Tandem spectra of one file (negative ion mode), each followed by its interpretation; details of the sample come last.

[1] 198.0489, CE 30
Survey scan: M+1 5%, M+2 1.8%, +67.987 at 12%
strong (>30%): 88.039 [C3H6NO2-] 130.061 [C4H8N3O2- (loss of CHNaO2)]
weak (<5%): 89.042 112.050 112.984 [C2H2NaO4- (loss of C3H7N3)] 114.055 131.081 156.027
What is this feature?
Ion C5H9N3NaO4-, likely [M-H+HCOONa]- of C4H9N3O2; structure open. Another ion of the same compound would help confirm this. RT 95 s.

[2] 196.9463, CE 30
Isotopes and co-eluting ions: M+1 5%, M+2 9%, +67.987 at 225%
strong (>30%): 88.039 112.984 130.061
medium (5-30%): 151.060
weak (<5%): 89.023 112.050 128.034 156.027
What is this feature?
Reads as salt cluster ion (C3H3O6NaK-). This scan alone may not settle the call. RT 94 s.

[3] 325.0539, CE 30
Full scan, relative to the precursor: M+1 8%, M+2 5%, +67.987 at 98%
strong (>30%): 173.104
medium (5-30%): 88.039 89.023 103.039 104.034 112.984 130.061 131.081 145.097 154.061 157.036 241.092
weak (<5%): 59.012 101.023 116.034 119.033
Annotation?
Small ions: 104.034 C3H6NO3-, 103.039 C4H7O3-, 89.023 C3H5O3-, 88.039 C3H6NO2-. Formula: undetermined. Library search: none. RT 95 s.

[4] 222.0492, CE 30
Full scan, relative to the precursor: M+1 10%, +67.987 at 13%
strong (>30%): 154.061 [C6H8N3O2- (loss of CHNaO2)]
weak (<5%): 137.034 155.065
Which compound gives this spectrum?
Likely histidine, NC(Cc1c[nH]cn1)C(=O)O (C6H9N3O2, [M-H+HCOONa]-). Likely class: Carboxylic acids and derivatives. Another ion of the same compound would help confirm this. RT 94 s.

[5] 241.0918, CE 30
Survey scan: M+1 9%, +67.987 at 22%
strong (>30%): 131.081 [C5H11N2O2-] 173.103 [C6H13N4O2- (loss of CHNaO2)]
medium (5-30%): 156.077 [C6H10N3O2- (loss of CH4NNaO2)]
weak (<5%): 89.023 108.011 132.085 174.107
What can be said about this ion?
Likely Arginine, NC(N)=NCCCC(N)C(=O)O (C6H14N4O2, [M-H+HCOONa]-). Likely class: Carboxylic acids and derivatives. Another ion of the same compound would help confirm this. RT 92 s.

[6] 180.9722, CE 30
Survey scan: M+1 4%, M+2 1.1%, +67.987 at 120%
strong (>30%): 112.984 [C2F3O2- (loss of CHNaO2)]
weak (<5%): 59.012 71.012 89.023 96.968 101.023
Identity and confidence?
Tentatively Trifluoroacetic acid, O=C(O)C(F)(F)F (C2HF3O2, [M-H+HCOONa]-). Another ion of the same compound would help confirm this. RT 93 s.

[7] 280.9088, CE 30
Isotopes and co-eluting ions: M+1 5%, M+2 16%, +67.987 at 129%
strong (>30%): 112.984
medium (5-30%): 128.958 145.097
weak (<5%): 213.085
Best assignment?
Reads as salt cluster ion (C4H4O8NaK2-). RT 93 s.

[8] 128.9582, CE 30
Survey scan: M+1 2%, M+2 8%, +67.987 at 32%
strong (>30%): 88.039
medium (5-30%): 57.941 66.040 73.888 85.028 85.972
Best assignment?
Best ion formula, uncertain: C3HN2S2-. RT 93 s.

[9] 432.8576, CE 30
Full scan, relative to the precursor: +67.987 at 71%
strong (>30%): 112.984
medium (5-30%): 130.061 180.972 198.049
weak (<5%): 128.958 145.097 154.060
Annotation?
Reads as inorganic or metal-containing ion. RT 95 s.

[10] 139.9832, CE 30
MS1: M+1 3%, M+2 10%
strong (>30%): 95.933 139.983 [C2H6NO2S2- (precursor)]
medium (5-30%): 76.021 [C2H6NS- (loss of O2S)] 96.941 [HO2S2- (loss of C2H5N)]
What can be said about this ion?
Tentatively [hydroxysulfonothioyl(methyl)amino]methane, CN(C)S(=O)(O)=S (C2H7NO2S2, [M-H]-). RT 94 s.
Possible structures for C2H7NO2S2 [M-H]- (probability): [hydroxysulfonothioyl(methyl)amino]methane, CN(C)S(=O)(O)=S: 51% | Thiotaurine, NCCS(=O)(O)=S: 12% | (hydroxysulfonothioylamino)ethane, CCNS(=O)(O)=S: 4% | something else: 33%

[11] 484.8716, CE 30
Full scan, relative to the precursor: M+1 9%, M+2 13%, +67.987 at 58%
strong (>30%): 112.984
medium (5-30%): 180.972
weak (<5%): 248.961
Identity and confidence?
Reads as inorganic or metal-containing ion. RT 91 s.

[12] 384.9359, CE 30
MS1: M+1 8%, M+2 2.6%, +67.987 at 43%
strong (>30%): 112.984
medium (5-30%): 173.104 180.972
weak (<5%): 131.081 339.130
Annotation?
Reads as inorganic or metal-containing ion. RT 94 s.

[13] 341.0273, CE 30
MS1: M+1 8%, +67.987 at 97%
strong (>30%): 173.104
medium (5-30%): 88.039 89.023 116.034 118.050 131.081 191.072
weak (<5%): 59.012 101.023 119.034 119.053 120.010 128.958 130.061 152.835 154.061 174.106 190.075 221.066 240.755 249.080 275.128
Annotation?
Small ions: 118.050 C4H8NO3-, 116.034 C4H6NO3-, 89.023 C3H5O3-, 88.039 C3H6NO2-. Formula: undetermined. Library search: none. RT 96 s.

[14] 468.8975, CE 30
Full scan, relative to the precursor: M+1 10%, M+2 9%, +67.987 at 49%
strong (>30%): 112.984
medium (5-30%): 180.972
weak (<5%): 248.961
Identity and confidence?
Reads as salt cluster ion (C7H3O10F6Na3K-). RT 91 s.

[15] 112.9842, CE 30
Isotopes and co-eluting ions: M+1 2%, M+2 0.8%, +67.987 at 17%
strong (>30%): 84.989 [CF3O- (loss of CO)] 85.028
medium (5-30%): 66.049 112.984 [C2F3O2- (precursor)]
What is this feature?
Best ion formula, uncertain: C2F3O2-. RT 93 s.
Possible structures for C2HF3O2 [M-H]- (probability): Trifluoroacetic acid, O=C(O)C(F)(F)F: 26% | something else: 74%

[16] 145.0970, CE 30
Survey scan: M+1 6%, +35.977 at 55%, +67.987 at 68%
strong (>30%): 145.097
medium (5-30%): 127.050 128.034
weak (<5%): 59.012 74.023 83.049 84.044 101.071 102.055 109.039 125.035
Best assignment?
The ion is C6H13N2O2-. This scan alone may not settle the call. RT 91 s.

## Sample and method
Organism or sample type: Mus musculus
Instrument: Thermo Q Exactive Orbitrap
Study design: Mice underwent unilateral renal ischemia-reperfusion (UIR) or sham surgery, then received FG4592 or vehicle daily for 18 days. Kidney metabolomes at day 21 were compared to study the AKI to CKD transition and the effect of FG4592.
This injection: treatment: sham surgery; strain: C57BL/6; material: kidney; time: day 21 after surgery; method: negative mode
Data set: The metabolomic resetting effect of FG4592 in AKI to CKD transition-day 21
